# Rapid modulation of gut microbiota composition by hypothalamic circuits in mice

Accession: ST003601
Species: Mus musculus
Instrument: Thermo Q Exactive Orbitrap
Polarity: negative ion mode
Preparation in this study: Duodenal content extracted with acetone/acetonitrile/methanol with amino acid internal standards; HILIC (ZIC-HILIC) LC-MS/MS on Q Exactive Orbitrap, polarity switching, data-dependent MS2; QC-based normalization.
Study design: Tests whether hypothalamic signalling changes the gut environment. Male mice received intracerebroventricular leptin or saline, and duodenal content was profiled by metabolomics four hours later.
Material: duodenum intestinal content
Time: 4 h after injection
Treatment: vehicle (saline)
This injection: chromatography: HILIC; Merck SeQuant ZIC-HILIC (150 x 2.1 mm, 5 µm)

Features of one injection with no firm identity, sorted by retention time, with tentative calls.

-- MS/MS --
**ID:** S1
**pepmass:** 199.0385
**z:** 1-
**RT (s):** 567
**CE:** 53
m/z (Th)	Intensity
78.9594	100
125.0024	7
Reads as inorganic or metal-containing ion. This scan alone may not settle the call.

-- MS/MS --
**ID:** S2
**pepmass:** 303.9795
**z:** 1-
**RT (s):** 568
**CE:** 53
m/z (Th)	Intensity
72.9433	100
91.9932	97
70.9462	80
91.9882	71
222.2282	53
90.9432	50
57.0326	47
Reads as inorganic or metal-containing ion. This scan alone may not settle the call.

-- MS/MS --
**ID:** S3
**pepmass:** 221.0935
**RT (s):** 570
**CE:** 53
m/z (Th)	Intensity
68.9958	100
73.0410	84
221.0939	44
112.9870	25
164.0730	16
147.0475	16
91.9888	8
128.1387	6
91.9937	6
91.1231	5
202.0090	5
Ion formula probably C11H13N2O3-.
